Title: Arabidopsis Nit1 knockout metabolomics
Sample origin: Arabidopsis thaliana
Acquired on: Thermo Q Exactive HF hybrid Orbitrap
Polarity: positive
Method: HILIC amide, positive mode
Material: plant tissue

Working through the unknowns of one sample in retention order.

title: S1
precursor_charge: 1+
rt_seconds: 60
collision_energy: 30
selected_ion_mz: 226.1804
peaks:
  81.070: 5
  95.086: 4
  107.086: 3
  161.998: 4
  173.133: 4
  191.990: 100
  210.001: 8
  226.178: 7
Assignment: Composition C13H24NO2+; not identified further. A better scan would help confirm this. Much of the strong signal is not assigned to this ion. The spectrum may be mixed.

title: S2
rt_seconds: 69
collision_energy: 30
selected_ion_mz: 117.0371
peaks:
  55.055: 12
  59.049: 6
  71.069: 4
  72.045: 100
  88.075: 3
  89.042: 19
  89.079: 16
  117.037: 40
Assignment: Ion formula probably C5H9OS+. Much of the strong signal is not assigned to this ion. The spectrum may be mixed.

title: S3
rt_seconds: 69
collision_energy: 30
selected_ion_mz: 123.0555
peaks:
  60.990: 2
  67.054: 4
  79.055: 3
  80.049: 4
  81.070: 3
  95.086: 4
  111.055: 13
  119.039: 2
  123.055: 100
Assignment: C6H7N2O+; most likely C6H6N2O as [M+H]+. No structure assigned. Estimated probability 0.74.
Assigned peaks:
- m/z 67.054 C5H7+ (loss of CN2O)
- m/z 80.049 C5H6N+ (loss of HNCO)
- m/z 123.055 precursor
Structure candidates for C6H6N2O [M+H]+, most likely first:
- 0.24 Nicotinamide, NC(=O)c1cccnc1
- 0.05 Isonicotinamide, NC(=O)c1ccncc1
- 0.04 1,2-diazabicyclo[3.2.1]oct-3-yn-7-one, O=C1CC2C#CNN1C2
- 0.67 other

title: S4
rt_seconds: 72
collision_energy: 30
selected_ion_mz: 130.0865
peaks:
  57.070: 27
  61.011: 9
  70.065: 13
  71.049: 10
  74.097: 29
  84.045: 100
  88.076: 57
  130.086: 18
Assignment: C6H12NO2+; most likely C6H11NO2 as [M+H]+. No structure assigned. Estimated probability 0.87. The spectrum may be mixed.
Assigned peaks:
- m/z 57.070 C4H9+ (loss of C2H3NO2)
- m/z 70.065 C4H8N+ (loss of C2H4O2)
- m/z 71.049 C4H7O+ (loss of C2H5NO)
- m/z 74.097 C4H12N+ (loss of C2O2)
- m/z 84.045 C4H6NO+ (loss of C2H6O)
- m/z 88.076 C4H10NO+ (loss of C2H2O)
- m/z 130.086 precursor

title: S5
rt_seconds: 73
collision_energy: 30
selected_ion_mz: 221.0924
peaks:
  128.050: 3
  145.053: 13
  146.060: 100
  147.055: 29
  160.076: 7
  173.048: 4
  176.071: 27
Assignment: [M+H]+ of C11H12N2O3; best candidate, uncertain: 2-(1-methoxy-2-oxo-3H-indol-3-yl)acetamide, CON1C(=O)C(CC(N)=O)c2ccccc21. Estimated probability 0.56.
Assigned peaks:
- m/z 145.053 C9H7NO+•
- m/z 146.060 C9H8NO+ (loss of C2H5NO2)
- m/z 147.055 C8H7N2O+ (loss of C3H6O2)
- m/z 160.076 C10H10NO+ (loss of CH3NO2)
- m/z 176.071 C10H10NO2+ (loss of CH3NO)
Structure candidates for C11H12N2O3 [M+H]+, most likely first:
- 0.56 2-(1-methoxy-2-oxo-3H-indol-3-yl)acetamide, CON1C(=O)C(CC(N)=O)c2ccccc21
- 0.44 other

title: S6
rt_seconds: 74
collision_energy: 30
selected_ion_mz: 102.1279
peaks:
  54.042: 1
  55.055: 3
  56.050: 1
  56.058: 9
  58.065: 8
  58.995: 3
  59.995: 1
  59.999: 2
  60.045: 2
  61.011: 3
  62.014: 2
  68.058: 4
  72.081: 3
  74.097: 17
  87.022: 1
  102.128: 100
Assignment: [M+H]+ of C6H15N, probably Triethylamine, CCN(CC)CC. Likely class: Organonitrogen compounds. Estimated probability 0.73.
Assigned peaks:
- m/z 55.055 C4H7+ (loss of C2H9N)
- m/z 58.065 C3H8N+ (loss of C3H8)
- m/z 72.081 C4H10N+ (loss of C2H6)
- m/z 74.097 C4H12N+ (loss of C2H4)
- m/z 102.128 precursor
Structure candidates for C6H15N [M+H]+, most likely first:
- 0.73 Triethylamine, CCN(CC)CC
- 0.04 hexylamine, CCCCCCN
- 0.23 other

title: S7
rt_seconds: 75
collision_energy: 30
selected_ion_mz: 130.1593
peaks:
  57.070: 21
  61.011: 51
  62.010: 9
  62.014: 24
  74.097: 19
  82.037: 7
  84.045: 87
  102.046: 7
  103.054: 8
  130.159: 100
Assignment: Ion formula probably C8H20N+. The spectrum may be mixed.

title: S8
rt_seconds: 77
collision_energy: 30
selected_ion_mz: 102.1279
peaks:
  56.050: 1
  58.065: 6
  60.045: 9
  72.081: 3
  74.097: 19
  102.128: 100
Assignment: [M+H]+ of C6H15N, probably Triethylamine, CCN(CC)CC. Likely class: Organonitrogen compounds. Estimated probability 0.74.
Assigned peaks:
- m/z 58.065 C3H8N+ (loss of C3H8)
- m/z 72.081 C4H10N+ (loss of C2H6)
- m/z 74.097 C4H12N+ (loss of C2H4)
- m/z 102.128 precursor
Structure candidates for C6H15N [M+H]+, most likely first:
- 0.74 Triethylamine, CCN(CC)CC
- 0.04 hexylamine, CCCCCCN
- 0.22 other

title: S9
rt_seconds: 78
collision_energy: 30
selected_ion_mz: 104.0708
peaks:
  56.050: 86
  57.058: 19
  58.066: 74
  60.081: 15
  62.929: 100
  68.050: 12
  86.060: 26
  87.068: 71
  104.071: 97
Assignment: C4H10NO2+; most likely C4H9NO2 as [M+H]+. No structure assigned. Estimated probability 0.94.
Assigned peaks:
- m/z 56.050 C3H6N+ (loss of CH4O2)
- m/z 58.066 C3H8N+ (loss of CH2O2)
- m/z 60.081 C3H10N+ (loss of CO2)
- m/z 68.050 C4H6N+ (loss of 2 H2O)
- m/z 86.060 C4H8NO+ (loss of H2O)
- m/z 104.071 precursor

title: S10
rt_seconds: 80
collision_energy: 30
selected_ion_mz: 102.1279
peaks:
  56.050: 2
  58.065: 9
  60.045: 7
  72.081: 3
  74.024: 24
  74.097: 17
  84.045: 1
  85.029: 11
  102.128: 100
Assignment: C6H16N+; most likely C6H15N as [M+H]+. No structure assigned.

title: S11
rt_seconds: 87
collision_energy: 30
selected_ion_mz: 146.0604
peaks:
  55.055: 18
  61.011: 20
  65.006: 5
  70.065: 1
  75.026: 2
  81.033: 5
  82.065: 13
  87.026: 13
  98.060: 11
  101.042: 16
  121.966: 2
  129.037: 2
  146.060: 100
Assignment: Ion formula probably C9H8NO+. The spectrum may be mixed.

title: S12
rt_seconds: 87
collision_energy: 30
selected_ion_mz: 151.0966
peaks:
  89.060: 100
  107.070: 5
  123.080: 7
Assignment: [M+H]+ of C6H14O4, probably Triethylene glycol, OCCOCCOCCO. Likely class: Organooxygen compounds. Estimated probability 0.73.
Assigned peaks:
- m/z 89.060 C4H9O2+ (*CCOCCO)
- m/z 107.070 C4H11O3+ (loss of C2H4O)
Structure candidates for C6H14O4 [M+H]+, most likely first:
- 0.73 Triethylene glycol, OCCOCCOCCO
- 0.27 other

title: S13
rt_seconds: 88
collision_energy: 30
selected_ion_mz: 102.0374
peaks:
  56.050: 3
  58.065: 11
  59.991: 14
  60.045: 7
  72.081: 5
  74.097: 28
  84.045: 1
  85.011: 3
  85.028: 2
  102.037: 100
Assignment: C4H8NS+; most likely C4H7NS as [M+H]+. No structure assigned. The spectrum may be mixed.

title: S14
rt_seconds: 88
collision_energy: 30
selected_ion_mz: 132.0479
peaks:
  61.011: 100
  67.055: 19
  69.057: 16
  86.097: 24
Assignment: C5H10NOS+; most likely C5H9NOS as [M+H]+. No structure assigned. Estimated probability 0.82.
Assigned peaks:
- m/z 61.011 C2H5S+ (loss of C3H5NO)
- m/z 67.055 C5H7+ (loss of H3NOS)

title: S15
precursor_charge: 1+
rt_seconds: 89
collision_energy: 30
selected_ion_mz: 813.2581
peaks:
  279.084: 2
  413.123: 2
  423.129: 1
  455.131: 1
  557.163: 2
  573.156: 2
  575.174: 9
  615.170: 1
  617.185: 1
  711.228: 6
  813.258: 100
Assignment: C38H46NaO18+; most likely C38H46O18 as [M+Na]+. No structure assigned. Another ion of the same compound would help confirm this. Estimated probability 0.89.
Assigned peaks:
- m/z 279.084 C12H16NaO6+
- m/z 413.123 C22H21O8+
- m/z 423.129 C20H23O10+
- m/z 455.131 C22H24NaO9+
- m/z 557.163 C26H30NaO12+
- m/z 575.174 C26H32NaO13+
- m/z 615.170 C28H32NaO14+ (loss of C10H14O4)
- m/z 617.185 C28H34NaO14+ (loss of C10H12O4)
- m/z 813.258 precursor
